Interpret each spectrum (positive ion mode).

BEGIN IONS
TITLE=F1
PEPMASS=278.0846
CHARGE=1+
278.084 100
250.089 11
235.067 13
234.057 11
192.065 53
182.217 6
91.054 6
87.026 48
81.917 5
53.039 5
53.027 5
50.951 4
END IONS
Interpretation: Likely formula C14H15NO3S ([M+H]+, ion C14H16NO3S+). It comes off at 7.9 min.
Structure candidates for C14H15NO3S [M+H]+, most likely first: COc1ccc2c(c1OC)C(=O)N1C(C)=C(C)SC21 (in silico) 0.21 | none of these 0.79
Fragment ions: 53.039: C4H5+ | 87.026: C4H7S+ loss of C10H9NO3 | 91.054: C7H7+ loss of C7H9NO3S | 192.065: C10H10NO3+ loss of C4H6S | 235.067: C12H13NO2S+• | 250.089: C13H16NO2S+ loss of CO | 278.084: C14H16NO3S+ (precursor)

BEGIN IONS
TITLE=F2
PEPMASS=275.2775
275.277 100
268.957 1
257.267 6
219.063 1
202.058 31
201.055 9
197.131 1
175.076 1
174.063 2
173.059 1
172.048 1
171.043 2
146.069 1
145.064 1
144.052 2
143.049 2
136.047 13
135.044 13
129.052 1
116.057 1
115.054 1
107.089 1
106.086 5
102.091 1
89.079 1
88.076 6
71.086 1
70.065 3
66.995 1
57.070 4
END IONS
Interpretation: The ion is C16H36NO2+. The selected precursor is its M+1 isotope peak. It comes off at 7.9 min.

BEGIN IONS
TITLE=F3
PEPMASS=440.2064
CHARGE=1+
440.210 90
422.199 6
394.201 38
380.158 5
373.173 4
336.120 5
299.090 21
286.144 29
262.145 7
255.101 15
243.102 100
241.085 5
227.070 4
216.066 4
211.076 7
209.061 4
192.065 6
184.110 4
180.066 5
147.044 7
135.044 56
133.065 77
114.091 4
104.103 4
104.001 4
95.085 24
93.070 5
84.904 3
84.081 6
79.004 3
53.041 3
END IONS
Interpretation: Precursor loses CH2O2 to 394.201. Fragments with one fitting formula: 95.085 C7H11+, 93.070 C7H9+, 84.081 C5H10N+. It comes off at 7.4 min.

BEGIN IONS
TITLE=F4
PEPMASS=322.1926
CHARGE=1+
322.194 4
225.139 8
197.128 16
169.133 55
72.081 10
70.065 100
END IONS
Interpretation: Fragments with one fitting formula: 169.133 C9H17N2O+, 72.081 C4H10N+, 70.065 C4H8N+. Commonly read as 70.065 (proline immonium), though other structures fit. It comes off at 8.1 min.

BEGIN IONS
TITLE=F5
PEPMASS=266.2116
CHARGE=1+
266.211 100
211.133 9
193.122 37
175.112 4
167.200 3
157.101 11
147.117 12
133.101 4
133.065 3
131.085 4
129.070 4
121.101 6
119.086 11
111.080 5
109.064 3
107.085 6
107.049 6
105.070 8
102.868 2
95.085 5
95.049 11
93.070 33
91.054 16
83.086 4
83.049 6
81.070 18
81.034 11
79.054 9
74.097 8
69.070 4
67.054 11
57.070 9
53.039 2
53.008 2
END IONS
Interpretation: Likely formula C16H27NO2 ([M+H]+, ion C16H28NO2+). It comes off at 8.2 min.
Fragment ions: 53.039: C4H5+ | 57.070: C4H9+ | 67.054: C5H7+ loss of C11H21NO2 | 69.070: C5H9+ loss of C11H19NO2 | 74.097: C4H12N+ loss of C12H16O2 | 79.054: C6H7+ loss of C10H21NO2 | 81.034: C5H5O+ loss of C11H23NO | 81.070: C6H9+ loss of C10H19NO2 | 83.049: C5H7O+ loss of C11H21NO | 83.086: C6H11+ loss of C10H17NO2 | 91.054: C7H7+ loss of C9H21NO2 | 93.070: C7H9+ loss of C9H19NO2 | 95.049: C6H7O+ loss of C10H21NO | 95.085: C7H11+ loss of C9H17NO2 | 105.070: C8H9+ loss of C8H19NO2 | 107.049: C7H7O+ loss of C9H21NO | 107.085: C8H11+ loss of C8H17NO2 | 109.064: C7H9O+ loss of C9H19NO | 111.080: C7H11O+ loss of C9H17NO | 119.086: C9H11+ loss of C7H17NO2 | 121.101: C9H13+ loss of C7H15NO2 | 129.070: C10H9+ loss of C6H19NO2 | 131.085: C10H11+ loss of C6H17NO2 | 133.065: C9H9O+ loss of C7H19NO | 133.101: C10H13+ loss of C6H15NO2 | 147.117: C11H15+ loss of C5H13NO2 | 193.122: C12H17O2+ loss of C4H11N | 266.211: C16H28NO2+ (precursor)

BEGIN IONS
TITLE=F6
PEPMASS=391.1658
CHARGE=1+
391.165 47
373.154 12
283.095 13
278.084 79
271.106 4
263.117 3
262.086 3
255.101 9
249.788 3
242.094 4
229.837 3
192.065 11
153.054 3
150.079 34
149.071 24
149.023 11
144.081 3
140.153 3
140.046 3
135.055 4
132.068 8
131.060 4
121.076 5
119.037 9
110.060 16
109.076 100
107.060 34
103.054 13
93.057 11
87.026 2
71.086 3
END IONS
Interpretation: Tentative composition C23H23N2O4+. Another ion of the same compound would help confirm this. It comes off at 7.8 min.
Fragment ions: 93.057: C6H7N+• | 103.054: C8H7+ | 107.060: C6H7N2+ | 109.076: C6H9N2+ | 110.060: C6H8NO+ | 121.076: C7H9N2+ | 149.023: C8H5O3+ | 149.071: C8H9N2O+ | 150.079: C8H10N2O+• | 192.065: C10H10NO3+ loss of C13H13NO | 255.101: C16H15O3+ loss of C7H8N2O | 373.154: C23H21N2O3+ loss of H2O | 391.165: C23H23N2O4+ (precursor)

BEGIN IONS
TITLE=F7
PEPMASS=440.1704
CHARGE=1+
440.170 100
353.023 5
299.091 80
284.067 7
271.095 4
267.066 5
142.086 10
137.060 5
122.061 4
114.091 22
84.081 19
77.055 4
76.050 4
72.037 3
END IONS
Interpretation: [M+H]+ of C24H25NO7; probably COc1ccc(C=C2Oc3cc(OCC(=O)N4CCCC4CO)ccc3C2=O)c(OC)c1 or a near isomer. It comes off at 7.9 min.
Fragment ions: 84.081: C5H10N+ | 114.091: C6H12NO+ | 122.061: C7H8NO+ | 137.060: C8H9O2+ | 142.086: C7H12NO2+ | 271.095: C16H15O4+ loss of C8H11NO3 | 299.091: C17H15O5+ loss of C7H11NO2 | 440.170: C24H26NO7+ (precursor)

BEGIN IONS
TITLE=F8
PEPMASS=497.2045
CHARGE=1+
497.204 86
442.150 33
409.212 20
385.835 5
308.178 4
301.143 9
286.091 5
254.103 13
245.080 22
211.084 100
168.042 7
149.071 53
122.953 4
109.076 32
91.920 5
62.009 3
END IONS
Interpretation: Candidate ion formulas, none certain: C28H30N2NaO5+ 0.09. Fragments with one fitting formula: 109.076 C6H9N2+. It comes off at 8.3 min.

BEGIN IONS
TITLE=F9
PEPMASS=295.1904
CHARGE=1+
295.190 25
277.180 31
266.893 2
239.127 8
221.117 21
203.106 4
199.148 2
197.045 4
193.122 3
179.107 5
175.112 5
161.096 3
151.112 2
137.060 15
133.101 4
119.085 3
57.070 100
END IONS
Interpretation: Tentatively CC(C)(C)C1=CC(O)(CCC(=O)O)C=C(C(C)(C)C)C1=O or a related isomer (C17H26O4, [M+H]+). It comes off at 7.9 min.
Structure candidates for C17H26O4 [M+H]+, most likely first: CC(C)(C)C1=CC(O)(CCC(=O)O)C=C(C(C)(C)C)C1=O 0.25 | none of these 0.75
Fragment ions: 57.070: C4H9+ | 133.101: C10H13+ loss of C7H14O4 | 137.060: C8H9O2+ loss of C9H18O2 | 175.112: C12H15O+ loss of C5H12O3 | 179.107: C11H15O2+ loss of C6H12O2 | 221.117: C13H17O3+ loss of C4H10O | 239.127: C13H19O4+ loss of C4H8 | 277.180: C17H25O3+ loss of H2O | 295.190: C17H27O4+ (precursor)

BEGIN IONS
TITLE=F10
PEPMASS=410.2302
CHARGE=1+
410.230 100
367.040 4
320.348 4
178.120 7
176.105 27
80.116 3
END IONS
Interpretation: Likely formula C23H33NO4 ([M+Na]+, ion C23H33NNaO4+). Another ion of the same compound would help confirm this. It comes off at 8.2 min.
Fragment ions: 176.105: C9H15NNaO+ | 178.120: C9H17NNaO+ | 410.230: C23H33NNaO4+ (precursor)

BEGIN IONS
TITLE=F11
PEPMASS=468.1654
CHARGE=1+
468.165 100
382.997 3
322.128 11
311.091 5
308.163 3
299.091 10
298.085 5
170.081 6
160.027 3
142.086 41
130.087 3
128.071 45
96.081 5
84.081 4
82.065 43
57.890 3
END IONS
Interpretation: Tentatively COc1cccc(C=C2Oc3cc(OCC(=O)N4CCC(C(=O)O)CC4)ccc3C2=O)c1OC or a related isomer (C25H25NO8, [M+H]+). Likely class: Aurone flavonoids. It comes off at 7.9 min.
Structure candidates for C25H25NO8 [M+H]+, most likely first: COc1cccc(C=C2Oc3cc(OCC(=O)N4CCC(C(=O)O)CC4)ccc3C2=O)c1OC 0.19 | COc1ccc(C=C2Oc3cc(OCC(=O)N4CCC(C(=O)O)CC4)ccc3C2=O)c(OC)c1 0.07 | COc1ccc(OC)c(C=C2Oc3cc(OCC(=O)N4CCC(C(=O)O)CC4)ccc3C2=O)c1 0.07 | none of these 0.67
Fragment ions: 82.065: C5H8N+ | 84.081: C5H10N+ | 96.081: C6H10N+ | 128.071: C6H10NO2+ | 130.087: C6H12NO2+ | 142.086: C7H12NO2+ | 170.081: C8H12NO3+ | 299.091: C17H15O5+ loss of C8H11NO3 | 311.091: C18H15O5+ loss of C7H11NO3 | 322.128: C16H20NO6+ loss of C9H6O2 | 468.165: C25H26NO8+ (precursor)

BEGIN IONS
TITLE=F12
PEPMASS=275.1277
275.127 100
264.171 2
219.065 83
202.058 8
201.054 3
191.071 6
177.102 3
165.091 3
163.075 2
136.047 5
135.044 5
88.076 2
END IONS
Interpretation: Likely formula C16H18O4 ([M+H]+, ion C16H19O4+). Likely class: Coumarins and derivatives. It comes off at 8.0 min.
Structure candidates for C16H18O4 [M+H]+, most likely first: Rutacultin, C=CC(C)(C)c1cc2cc(OC)c(OC)cc2oc1=O 0.11 | COc1cc2c(c3oc(=O)cc(C)c13)CCC(C)(C)O2 0.03 | none of these 0.86
Fragment ions: 135.044: C8H7O2+ loss of C8H12O2 | 191.071: C11H11O3+ loss of C5H8O | 219.065: C12H11O4+ loss of C4H8 | 275.127: C16H19O4+ (precursor)

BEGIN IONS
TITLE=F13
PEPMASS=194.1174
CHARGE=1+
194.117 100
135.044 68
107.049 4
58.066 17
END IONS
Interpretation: Tentatively (4-carboxyphenyl)methyl-trimethylazanium, C[N+](C)(C)Cc1ccc(C(=O)O)cc1 or a related isomer (C11H16NO2, [M]+). It comes off at 8.0 min.
Structure candidates for C11H16NO2 [M]+, most likely first: (4-carboxyphenyl)methyl-trimethylazanium, C[N+](C)(C)Cc1ccc(C(=O)O)cc1 0.39 | (3-carboxyphenyl)methyl-trimethylazanium, C[N+](C)(C)Cc1cccc(C(=O)O)c1 0.06 | none of these 0.55
Fragment ions: 58.066: C3H8N+ loss of C8H8O2 | 107.049: C7H7O+ loss of C4H9NO | 135.044: C8H7O2+ loss of C3H9N

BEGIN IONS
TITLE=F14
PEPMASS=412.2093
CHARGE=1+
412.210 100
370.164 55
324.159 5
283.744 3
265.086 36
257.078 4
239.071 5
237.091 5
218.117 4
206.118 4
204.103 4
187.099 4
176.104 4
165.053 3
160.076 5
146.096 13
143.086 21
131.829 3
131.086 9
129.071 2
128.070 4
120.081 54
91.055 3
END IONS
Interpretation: Fragments with one fitting formula: 146.096 C10H12N+, 143.086 C11H11+, 131.086 C10H11+, 128.070 C6H10NO2+, 120.081 C8H10N+. Commonly read as 120.081 (phenylalanine immonium), though other structures fit. It comes off at 8.3 min.

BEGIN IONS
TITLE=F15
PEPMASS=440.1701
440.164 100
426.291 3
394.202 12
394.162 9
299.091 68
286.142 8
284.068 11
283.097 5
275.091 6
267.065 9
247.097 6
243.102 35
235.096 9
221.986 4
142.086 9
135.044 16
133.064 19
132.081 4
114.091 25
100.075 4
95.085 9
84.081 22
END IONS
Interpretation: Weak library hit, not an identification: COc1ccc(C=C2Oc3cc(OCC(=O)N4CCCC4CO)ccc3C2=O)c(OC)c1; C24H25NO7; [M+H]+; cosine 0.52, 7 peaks. Candidate ion formulas, none certain: C24H26NO7+ 0.89; C16H30N3O9S+ 0.10. Top candidate: [M+H]+ of C24H25NO7. Under C24H26NO7+: assigned ions: 299.091 C17H15O5+, 283.097 C17H15O4+, 275.091 C15H15O5+, 267.065 C16H11O4+, 247.097 C14H15O4+, 243.102 C15H15O3+, 235.096 C13H15O4+, 142.086 C7H12NO2+, 135.044 C8H7O2+, 133.064 C9H9O+, 132.081 C9H10N+, 114.091 C6H12NO+, 100.075 C5H10NO+, 95.085 C7H11+, 84.081 C5H10N+. It comes off at 7.5 min.

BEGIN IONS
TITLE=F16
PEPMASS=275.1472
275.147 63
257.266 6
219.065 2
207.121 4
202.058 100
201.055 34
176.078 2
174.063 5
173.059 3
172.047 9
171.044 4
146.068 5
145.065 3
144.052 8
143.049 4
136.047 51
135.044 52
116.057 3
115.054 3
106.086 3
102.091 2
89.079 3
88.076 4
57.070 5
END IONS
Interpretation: The ion is C16H20NO3+. The selected precursor is its M+1 isotope peak. It comes off at 7.9 min.

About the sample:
Instrument: Q Exactive
Preparation in this study: Natural product library mixture, with and without UV exposure, analysed by LC-MS on a Q Exactive.
Run details: material: natural products mixture; treatment: UV light exposure
Data set: NIH Natural products mixture exposed to UV light
